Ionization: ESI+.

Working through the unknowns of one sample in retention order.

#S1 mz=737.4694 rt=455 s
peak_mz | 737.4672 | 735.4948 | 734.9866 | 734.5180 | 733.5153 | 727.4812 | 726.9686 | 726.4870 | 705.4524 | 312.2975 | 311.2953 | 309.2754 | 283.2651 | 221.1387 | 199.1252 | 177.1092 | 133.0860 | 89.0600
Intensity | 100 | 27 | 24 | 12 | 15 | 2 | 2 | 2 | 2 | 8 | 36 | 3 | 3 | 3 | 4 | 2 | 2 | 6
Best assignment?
By mass alone: 89.0600 C4H9O2+. Possible markers: 89.0600 (polyethylene glycol unit).

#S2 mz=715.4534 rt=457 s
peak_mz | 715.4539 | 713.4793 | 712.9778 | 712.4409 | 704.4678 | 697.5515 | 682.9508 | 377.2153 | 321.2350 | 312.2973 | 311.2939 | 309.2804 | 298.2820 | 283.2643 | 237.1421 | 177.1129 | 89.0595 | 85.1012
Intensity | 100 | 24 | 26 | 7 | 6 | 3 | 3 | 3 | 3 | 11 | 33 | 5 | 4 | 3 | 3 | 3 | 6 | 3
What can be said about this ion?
By mass alone: 89.0595 C4H9O2+, 85.1012 C6H13+. Possible markers: 89.0595 (polyethylene glycol unit).

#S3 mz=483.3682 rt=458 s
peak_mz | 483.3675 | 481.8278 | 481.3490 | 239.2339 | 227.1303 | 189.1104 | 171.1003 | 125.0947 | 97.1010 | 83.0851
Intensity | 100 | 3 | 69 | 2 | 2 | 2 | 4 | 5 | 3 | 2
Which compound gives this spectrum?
Tentative composition C28H51O6+. A better scan would help confirm this.

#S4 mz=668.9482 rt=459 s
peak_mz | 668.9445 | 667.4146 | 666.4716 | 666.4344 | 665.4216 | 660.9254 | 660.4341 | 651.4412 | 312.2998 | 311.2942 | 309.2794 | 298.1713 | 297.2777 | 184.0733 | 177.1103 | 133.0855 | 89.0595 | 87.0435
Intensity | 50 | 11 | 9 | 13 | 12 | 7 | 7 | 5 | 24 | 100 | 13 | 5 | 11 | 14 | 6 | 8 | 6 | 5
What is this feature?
By mass alone: 89.0595 C4H9O2+.

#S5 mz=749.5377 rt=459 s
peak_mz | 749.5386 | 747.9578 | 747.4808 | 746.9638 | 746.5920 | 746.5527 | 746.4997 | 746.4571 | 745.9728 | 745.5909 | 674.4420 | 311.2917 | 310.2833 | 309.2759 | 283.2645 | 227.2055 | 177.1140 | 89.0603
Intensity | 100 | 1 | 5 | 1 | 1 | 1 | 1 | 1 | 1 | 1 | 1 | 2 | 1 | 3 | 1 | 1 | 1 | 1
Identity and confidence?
Tentative composition C38H78NaO12+. Another ion of the same compound would help confirm this.

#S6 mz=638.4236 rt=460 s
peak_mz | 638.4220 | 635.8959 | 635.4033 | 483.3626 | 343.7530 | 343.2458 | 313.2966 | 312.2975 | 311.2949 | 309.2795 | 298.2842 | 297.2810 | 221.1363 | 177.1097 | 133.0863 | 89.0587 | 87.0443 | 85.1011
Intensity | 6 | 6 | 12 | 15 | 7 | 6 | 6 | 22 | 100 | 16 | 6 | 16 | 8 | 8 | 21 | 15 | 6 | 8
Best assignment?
By mass alone: 87.0443 C4H7O2+, 85.1011 C6H13+.

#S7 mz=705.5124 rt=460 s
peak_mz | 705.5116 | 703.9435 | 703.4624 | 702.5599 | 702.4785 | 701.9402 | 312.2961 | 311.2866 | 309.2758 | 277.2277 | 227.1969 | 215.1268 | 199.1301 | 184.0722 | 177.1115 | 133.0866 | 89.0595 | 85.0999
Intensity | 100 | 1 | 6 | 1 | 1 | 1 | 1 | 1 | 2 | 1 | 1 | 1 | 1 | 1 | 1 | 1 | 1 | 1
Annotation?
Tentative composition C36H74NaO11+. Another ion of the same compound would help confirm this.

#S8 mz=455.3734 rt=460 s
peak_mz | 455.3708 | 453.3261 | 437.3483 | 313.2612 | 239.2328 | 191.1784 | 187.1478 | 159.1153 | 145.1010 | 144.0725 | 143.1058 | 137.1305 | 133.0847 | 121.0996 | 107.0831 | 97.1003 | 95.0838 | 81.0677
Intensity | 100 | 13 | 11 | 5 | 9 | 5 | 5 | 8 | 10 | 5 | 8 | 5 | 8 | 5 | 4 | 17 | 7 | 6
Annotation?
Tentative composition C27H51O5+. Another ion of the same compound would help confirm this.

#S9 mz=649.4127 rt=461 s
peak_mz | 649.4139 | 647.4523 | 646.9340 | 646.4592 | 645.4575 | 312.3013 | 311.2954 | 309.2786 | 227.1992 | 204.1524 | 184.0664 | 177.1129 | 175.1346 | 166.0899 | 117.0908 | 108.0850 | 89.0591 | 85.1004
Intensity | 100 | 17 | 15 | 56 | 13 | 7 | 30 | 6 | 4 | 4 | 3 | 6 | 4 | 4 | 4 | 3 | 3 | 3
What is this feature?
By mass alone: 117.0908 C6H13O2+, 89.0591 C4H9O2+, 85.1004 C6H13+.

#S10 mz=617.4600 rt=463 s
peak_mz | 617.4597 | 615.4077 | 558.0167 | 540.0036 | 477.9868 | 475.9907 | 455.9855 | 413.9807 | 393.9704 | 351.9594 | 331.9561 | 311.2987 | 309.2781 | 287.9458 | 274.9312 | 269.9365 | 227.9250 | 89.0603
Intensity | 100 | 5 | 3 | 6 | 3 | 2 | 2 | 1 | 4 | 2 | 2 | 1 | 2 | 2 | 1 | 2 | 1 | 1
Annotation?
Tentative composition C32H66NaO9+. Another ion of the same compound would help confirm this.

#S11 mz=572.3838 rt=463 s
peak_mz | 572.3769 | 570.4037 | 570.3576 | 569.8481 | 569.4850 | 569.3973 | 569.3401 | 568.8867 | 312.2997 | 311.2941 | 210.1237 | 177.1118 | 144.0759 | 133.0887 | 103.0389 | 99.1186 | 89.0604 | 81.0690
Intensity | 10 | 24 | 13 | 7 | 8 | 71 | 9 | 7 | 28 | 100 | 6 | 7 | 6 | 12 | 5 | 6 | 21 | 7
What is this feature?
By mass alone: 144.0759 C5H10N3O2+, 103.0389 C4H7O3+.

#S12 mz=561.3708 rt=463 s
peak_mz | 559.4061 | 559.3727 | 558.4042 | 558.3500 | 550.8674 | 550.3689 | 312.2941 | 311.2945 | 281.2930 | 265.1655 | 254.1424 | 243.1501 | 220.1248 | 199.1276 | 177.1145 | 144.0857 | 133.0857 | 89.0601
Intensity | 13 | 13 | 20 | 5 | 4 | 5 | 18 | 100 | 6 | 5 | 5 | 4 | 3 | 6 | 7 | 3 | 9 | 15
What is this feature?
By mass alone: 89.0601 C4H9O2+.

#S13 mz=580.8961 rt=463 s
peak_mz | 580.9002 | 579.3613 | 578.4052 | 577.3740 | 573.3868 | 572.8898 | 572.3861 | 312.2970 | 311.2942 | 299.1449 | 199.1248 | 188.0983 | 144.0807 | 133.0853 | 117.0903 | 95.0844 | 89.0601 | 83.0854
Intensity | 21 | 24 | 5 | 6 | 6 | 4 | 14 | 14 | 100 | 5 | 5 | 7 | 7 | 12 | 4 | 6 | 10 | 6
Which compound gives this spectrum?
By mass alone: 144.0807 C10H10N+, 89.0601 C4H9O2+, 83.0854 C6H11+.

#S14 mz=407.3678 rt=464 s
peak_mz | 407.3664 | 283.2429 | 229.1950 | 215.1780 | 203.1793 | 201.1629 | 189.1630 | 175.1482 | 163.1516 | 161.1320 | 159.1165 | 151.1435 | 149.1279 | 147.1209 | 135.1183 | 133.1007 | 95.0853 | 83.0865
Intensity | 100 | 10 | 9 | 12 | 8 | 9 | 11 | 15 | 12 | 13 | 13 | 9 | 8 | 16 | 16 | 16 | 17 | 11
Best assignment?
Tentative composition C30H47+. A better scan would help confirm this.

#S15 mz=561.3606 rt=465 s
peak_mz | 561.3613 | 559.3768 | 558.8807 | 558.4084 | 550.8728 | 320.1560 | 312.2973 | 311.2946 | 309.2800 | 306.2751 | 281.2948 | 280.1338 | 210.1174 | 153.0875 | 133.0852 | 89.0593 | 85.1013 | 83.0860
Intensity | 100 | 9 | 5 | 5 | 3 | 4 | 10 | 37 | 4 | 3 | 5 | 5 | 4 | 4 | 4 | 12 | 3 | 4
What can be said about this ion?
By mass alone: 89.0593 C4H9O2+, 85.1013 C6H13+, 83.0860 C6H11+. Possible markers: 89.0593 (polyethylene glycol unit).
